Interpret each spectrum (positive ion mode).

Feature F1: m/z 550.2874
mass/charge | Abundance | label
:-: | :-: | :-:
86.1002 | 146 | 
116.0662 | 119 | 
127.0859 | 140 | C6H11N2O+
136.0774 | 455 | 
147.1077 | 125 | 
157.1331 | 159 | C8H17N2O+
158.1372 | 125 | 
181.0979 | 127 | C9H13N2O2+
185.1296 | 336 | C9H17N2O2+
187.1366 | 135 | C13H17N+•
203.1017 | 999 | 
204.1054 | 279 | 
215.1412 | 144 | C13H17N3+•
226.1580 | 140 | 
233.1244 | 125 | C8H17N4O4+
277.2113 | 133 | 
278.0891 | 190 | C11H12N5O4+
291.9615 | 135 | 
303.1703 | 119 | C17H23N2O3+
344.1025 | 157 | C17H16N2O6+•
354.6618 | 167 | 
366.1671 | 184 | C17H24N3O6+ loss of C9H16N2O2
367.1728 | 176 | C17H25N3O6+•
460.6953 | 121 | 
467.9856 | 123 | 
535.2813 | 121 | 
547.2775 | 138 | 
548.2952 | 123 | 
Result: Ion formula probably C26H40N5O8+. Estimated probability 0.54. Eluted at 186 s.

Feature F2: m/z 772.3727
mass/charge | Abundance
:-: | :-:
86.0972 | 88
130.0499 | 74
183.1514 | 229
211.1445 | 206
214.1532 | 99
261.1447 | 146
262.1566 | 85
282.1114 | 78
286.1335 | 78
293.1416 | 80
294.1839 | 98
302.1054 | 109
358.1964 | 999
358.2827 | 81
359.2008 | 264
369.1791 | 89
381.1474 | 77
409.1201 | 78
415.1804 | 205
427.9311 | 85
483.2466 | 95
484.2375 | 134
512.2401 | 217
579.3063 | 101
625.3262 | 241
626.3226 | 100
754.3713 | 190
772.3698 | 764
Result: By mass alone: 130.0499 C5H8NO3+, 86.0972 C5H12N+. Eluted at 193 s.

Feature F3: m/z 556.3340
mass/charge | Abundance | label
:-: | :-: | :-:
86.0939 | 105 | 
121.0790 | 93 | 
127.0837 | 104 | 
169.0970 | 87 | C8H13N2O2+
171.1479 | 112 | 
177.1020 | 102 | C10H13N2O+
185.1655 | 242 | C10H21N2O+
186.1714 | 201 | C8H20N5+
204.0718 | 113 | 
207.8660 | 87 | 
213.1580 | 250 | 
214.1672 | 83 | C9H20N5O+
215.0197 | 99 | 
231.0996 | 999 | C12H13N3O2+•
232.1023 | 250 | 
233.1101 | 145 | 
247.0268 | 90 | 
278.0192 | 83 | 
328.1630 | 98 | C13H22N5O5+
335.0550 | 93 | 
341.6878 | 96 | 
344.1785 | 135 | C10H26N5O8+
355.2160 | 99 | 
396.9169 | 104 | 
406.1298 | 88 | 
468.1705 | 91 | 
485.8832 | 104 | 
488.8497 | 115 | 
Result: Ion formula probably C26H46N5O8+. Estimated probability 0.58. Eluted at 214 s.
Ranked candidates for C26H45N5O8 [M+H]+: CCC(C)C(N)C(=O)NC(C(=O)NC(CC(C)C)C(=O)N1CCCC1C(=O)NC(CC(=O)O)C(=O)O)C(C)C (in silico) 10%; something else 90%

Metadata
Study organism: Homo sapiens
Instrument: maXis
Material: fermented food
Food sample: FF13
Data set: CF Sputum vs. Food
